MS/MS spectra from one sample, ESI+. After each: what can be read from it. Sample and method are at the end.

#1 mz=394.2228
Strong (above 15% of base peak): 107.0476 [C7H7O+] 135.0803 [C9H11O+] 136.0863 161.0970 [C11H13O+] 209.1147. Weak (below 15%): 140.0668 174.9846 176.9769 199.0254 [C8H7O6+] 210.1032 216.0324 299.1055 337.0484 353.0544.
-> Likely Bisphenol A bis(2,3-dihydroxypropyl) ether, CC(C)(c1ccc(OCC(O)CO)cc1)c1ccc(OCC(O)CO)cc1 (C21H28O6, [M+NH4]+). Likely class: Benzene and substituted derivatives. RT 9.3 min.
Ranked candidates for C21H28O6 [M+NH4]+: Bisphenol A bis(2,3-dihydroxypropyl) ether, CC(C)(c1ccc(OCC(O)CO)cc1)c1ccc(OCC(O)CO)cc1, p=0.83; CC(C)(c1ccc(OCCOCO)cc1)c1ccc(OCCOCO)cc1, p=0.07; something else, p=0.10

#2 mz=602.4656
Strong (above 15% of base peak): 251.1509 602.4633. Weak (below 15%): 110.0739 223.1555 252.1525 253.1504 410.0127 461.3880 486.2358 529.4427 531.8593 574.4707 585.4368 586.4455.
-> Losses from the precursor: NH3 to 585.4368, CO to 574.4707. Tentative formulas, best first: C33H64NO8+, score 0.45. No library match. RT 9.5 min.

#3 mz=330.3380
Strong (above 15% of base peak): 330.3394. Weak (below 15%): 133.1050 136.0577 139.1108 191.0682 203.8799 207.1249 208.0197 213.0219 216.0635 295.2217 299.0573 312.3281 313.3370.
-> Best ion formula, uncertain: C20H44NO2+. RT 10.0 min.

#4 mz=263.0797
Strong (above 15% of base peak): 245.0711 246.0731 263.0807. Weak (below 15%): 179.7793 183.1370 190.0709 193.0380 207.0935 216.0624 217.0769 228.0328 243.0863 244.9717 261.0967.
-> Losses from the precursor: H2O to 245.0711. Tentative formulas, best first: C16H11N2O2+, score 0.55. The first would be C16H10N2O2 as [M+H]+. Assuming C16H11N2O2+: fragments: 245.0711 C16H9N2O+, 217.0769 C15H9N2+. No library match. RT 10.1 min.

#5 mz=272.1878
Strong (above 15% of base peak): 107.0857 [C8H11+] 139.0783 151.1506 167.1579 195.1369 [C12H19O2+]. Weak (below 15%): 120.0864 133.1013 [C10H13+] 135.0775 137.1110 150.1379 168.1003 [C9H14NO2+] 168.1461 191.1393 243.0432.
-> Best ion formula, uncertain: C14H26NO4+. RT 10.3 min.

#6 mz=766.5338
Strong (above 15% of base peak): 133.0869 [C6H13O3+] 163.1139 177.1115 [C8H17O4+] 235.1278 247.2062 [C17H27O+] 273.2233 [C19H29O+] 291.2318 [C19H31O2+] 292.2347 335.2611 392.3081 394.3275 [C24H44NO3+] 749.5074 [C39H73O13+] 766.5359 [precursor]. Weak (below 15%): 165.0882.
-> Best ion formula, uncertain: C39H76NO13+. RT 11.4 min.

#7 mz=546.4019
Strong (above 15% of base peak): 121.0667 133.0865 147.0812 [C10H11O+] 165.0918 [C10H13O2+] 177.1176 247.2076 [C17H27O+] 248.2085 291.2298 [C19H31O2+] 292.2326 529.3702 [C29H53O8+]. Weak (below 15%): 148.0824 166.0936 403.2361 [C20H35O8+] 530.3740 [C28H52NO8+].
-> Tentatively CCCCCCCCCc1ccc(OCCOCCOCCOCCOCCOCCOCCO)cc1 or a related isomer (C29H52O8, [M+NH4]+). RT 11.5 min.
Ranked candidates for C29H52O8 [M+NH4]+: CCCCCCCCCc1ccc(OCCOCCOCCOCCOCCOCCOCCO)cc1, p=0.21; CCCCCCC(C)(C)c1ccc(OCCOCCOCCOCCOCCOCCOCCO)cc1, p=0.17; something else, p=0.62

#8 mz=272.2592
Strong (above 15% of base peak): 132.0972 147.1172 [C11H15+] 225.1589. Weak (below 15%): 105.0693 [C8H9+] 119.0841 [C9H11+] 163.1084 167.1154 168.1082 207.1541 226.1654 227.1752 230.2445 244.1494 270.2239.
-> Best ion formula, uncertain: C16H34NO2+. RT 11.5 min.

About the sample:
Species named by the depositors: Colostethus panamansis
MS platform: maXis
Study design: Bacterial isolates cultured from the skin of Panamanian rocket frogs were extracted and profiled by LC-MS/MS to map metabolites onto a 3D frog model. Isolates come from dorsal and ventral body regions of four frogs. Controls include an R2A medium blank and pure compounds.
Medium: R2A broth
Extract: ethyl acetate
Setting: ventral skin
Project: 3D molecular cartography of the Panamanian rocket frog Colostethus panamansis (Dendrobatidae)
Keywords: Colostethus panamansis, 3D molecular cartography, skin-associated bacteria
